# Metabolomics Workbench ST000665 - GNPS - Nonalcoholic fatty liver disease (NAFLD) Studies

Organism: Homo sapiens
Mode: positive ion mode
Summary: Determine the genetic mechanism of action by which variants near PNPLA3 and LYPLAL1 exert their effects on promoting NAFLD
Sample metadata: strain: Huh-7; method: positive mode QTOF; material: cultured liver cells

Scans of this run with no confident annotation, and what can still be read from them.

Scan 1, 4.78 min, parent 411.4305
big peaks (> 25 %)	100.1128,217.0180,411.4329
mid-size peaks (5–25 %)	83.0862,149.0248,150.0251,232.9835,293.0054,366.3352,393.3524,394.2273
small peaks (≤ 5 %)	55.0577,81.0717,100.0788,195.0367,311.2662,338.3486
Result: Small ions: 100.1128 C6H14N+, 83.0862 C6H11+. No formula scored well. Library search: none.

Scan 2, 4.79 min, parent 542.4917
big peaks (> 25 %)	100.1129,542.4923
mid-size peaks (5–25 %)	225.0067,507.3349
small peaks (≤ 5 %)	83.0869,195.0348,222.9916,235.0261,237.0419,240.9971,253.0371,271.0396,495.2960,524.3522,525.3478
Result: Small ions: 100.1129 C6H14N+, 83.0869 C6H11+. No formula scored well. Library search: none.

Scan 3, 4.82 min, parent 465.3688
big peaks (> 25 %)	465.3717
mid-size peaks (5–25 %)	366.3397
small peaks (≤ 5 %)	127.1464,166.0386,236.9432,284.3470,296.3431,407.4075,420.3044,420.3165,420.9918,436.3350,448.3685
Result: The ion is C30H50NaO2+. This ion alone may not settle the call.

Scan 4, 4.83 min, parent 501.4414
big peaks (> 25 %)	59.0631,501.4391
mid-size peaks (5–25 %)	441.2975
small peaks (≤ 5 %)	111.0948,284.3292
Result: Ion formula probably C32H57N2O2+. This ion alone may not settle the call.

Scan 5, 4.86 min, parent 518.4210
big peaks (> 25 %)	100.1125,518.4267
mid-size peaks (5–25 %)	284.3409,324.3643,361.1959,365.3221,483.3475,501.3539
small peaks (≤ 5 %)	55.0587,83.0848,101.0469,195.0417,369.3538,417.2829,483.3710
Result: Small ions: 100.1125 C6H14N+, 83.0848 C6H11+. Tentative formulas, best first: C32H56NO4+ (score 0.13, explains 47%). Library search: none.

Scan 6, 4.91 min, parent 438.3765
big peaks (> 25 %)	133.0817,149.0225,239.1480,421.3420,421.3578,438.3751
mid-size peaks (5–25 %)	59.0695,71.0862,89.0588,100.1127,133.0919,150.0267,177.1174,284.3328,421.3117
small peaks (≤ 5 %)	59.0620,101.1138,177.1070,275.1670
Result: Small ions: 100.1127 C6H14N+, 71.0862 C5H11+. No formula scored well. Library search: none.

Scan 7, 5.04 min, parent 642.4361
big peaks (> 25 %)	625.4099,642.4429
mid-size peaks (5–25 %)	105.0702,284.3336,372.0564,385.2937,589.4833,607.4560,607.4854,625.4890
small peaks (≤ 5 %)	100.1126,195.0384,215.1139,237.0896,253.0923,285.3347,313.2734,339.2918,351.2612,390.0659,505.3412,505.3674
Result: Tentative formulas, best first: C38H60NO7+ (score 0.59, explains 63%). Top candidate: [M+NH4]+ of C38H56O7. If C38H60NO7+: peaks explained: 625.4099 C38H57O7+, 385.2937 C22H41O5+, 313.2734 C19H37O3+, 284.3336 C19H42N+, 105.0702 C8H9+. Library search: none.

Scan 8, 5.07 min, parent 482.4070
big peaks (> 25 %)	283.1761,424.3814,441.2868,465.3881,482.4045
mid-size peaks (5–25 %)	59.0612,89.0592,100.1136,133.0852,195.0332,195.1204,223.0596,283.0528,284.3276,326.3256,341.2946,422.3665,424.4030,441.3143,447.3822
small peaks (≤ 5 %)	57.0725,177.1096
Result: Small ions: 89.0592 C4H9O2+, 59.0612 C2H7N2+. No formula scored well. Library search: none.

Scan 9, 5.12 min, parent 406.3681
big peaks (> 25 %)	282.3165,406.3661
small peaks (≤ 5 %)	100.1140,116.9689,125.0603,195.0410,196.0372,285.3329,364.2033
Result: Tentative formulas, best first: C26H48NO2+ (score 0.32, explains 44%). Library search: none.

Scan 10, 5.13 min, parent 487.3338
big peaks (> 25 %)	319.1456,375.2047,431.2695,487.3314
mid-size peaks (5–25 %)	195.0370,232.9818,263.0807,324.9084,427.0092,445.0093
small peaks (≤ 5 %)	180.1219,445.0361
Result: Ion C30H48O3P+, likely [M+H]+ of C30H47O3P; structure open.

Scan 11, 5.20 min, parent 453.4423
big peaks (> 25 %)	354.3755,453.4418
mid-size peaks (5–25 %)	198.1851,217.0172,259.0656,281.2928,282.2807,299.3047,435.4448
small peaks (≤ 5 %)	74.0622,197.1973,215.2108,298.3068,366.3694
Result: Tentative formulas, best first: C28H57N2O2+ (score 0.18, explains 59%). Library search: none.

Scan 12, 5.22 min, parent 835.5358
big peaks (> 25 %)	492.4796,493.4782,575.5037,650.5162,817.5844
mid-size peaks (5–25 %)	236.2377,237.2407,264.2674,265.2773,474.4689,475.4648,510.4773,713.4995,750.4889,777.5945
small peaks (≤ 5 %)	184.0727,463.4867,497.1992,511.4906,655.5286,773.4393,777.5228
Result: Ion formula probably C43H80O13P+. Likely class: Glycerophospholipids.
Peak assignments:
- 463.4867 = C32H63O+
- 493.4782 = C36H61+
- 511.4906 = C36H63O+
- 575.5037 = C37H67O4+
- 650.5162 = C39H70O7+•
- 713.4995 = C36H74O11P+

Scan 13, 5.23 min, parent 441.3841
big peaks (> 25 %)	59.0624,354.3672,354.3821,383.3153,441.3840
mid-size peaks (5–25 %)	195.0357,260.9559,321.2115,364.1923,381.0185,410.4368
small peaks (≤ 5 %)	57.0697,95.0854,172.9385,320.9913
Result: Small ions: 95.0854 C7H11+, 57.0697 C4H9+. No formula scored well. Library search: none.

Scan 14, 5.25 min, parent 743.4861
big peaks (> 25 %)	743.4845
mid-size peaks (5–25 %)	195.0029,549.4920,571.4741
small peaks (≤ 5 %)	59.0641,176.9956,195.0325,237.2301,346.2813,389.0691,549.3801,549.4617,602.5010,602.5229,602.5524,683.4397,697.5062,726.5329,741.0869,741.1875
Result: Ion formula probably C38H73NaO10P+.
Peak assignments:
- 195.0029 = C3H9NaO6P+
- 549.3801 = C30H54NaO7+
- 549.4920 = C35H65O4+
- 743.4845 = C38H73NaO10P+ (precursor)

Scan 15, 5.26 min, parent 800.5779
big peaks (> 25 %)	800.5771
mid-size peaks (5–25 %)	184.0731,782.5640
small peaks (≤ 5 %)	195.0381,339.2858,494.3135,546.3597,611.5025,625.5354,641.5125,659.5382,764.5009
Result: Ion formula probably C44H83NO9P+.
Peak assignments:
- 184.0731 = C5H15NO4P+
- 546.3597 = C28H53NO7P+
- 611.5025 = C33H72O7P+
- 800.5771 = C44H83NO9P+ (precursor)

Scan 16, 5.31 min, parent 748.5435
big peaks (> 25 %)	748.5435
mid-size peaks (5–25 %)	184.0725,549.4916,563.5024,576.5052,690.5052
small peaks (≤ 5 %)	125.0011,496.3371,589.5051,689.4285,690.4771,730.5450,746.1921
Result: Tentative formulas, best first: C40H79NO9P+ (score 0.29, explains 87%). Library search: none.

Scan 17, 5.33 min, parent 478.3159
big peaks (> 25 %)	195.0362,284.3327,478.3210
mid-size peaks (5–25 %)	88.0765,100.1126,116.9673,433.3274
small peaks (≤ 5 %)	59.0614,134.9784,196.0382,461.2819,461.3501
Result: Small ions: 100.1126 C6H14N+, 88.0765 C4H10NO+. No formula scored well. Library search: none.

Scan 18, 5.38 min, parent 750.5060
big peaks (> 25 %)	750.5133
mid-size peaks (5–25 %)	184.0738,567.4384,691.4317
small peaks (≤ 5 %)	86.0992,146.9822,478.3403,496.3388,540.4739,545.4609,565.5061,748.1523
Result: Tentative formulas, best first: C40H74NNaO8P+ (score 0.11, explains 91%). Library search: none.

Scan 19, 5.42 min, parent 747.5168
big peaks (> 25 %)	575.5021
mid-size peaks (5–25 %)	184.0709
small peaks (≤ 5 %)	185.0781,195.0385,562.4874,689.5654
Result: Ion C40H76O10P+, likely [M+H]+ of C40H75O10P; structure open. A better scan would help confirm this.
Peak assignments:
- 575.5021 = C37H67O4+

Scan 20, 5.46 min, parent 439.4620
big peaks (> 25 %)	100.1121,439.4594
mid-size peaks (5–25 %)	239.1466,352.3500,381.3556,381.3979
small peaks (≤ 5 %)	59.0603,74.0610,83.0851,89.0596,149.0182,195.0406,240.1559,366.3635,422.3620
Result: Small ions: 100.1121 C6H14N+. Tentative formulas, best first: C28H59N2O+ (score 0.13, explains 47%). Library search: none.

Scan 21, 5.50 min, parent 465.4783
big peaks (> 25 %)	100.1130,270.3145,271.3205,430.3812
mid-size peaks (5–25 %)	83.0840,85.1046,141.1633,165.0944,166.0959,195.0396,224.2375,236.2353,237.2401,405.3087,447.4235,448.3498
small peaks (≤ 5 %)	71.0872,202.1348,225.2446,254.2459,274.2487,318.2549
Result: Small ions: 141.1633 C10H21+, 100.1130 C6H14N+. No formula scored well. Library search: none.

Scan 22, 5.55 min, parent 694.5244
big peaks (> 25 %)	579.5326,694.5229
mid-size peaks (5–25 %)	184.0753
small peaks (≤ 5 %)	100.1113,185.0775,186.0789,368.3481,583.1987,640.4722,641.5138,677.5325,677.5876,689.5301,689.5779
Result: Ion formula probably C37H75NO8P+. What was isolated is the M+2 isotope of that ion.
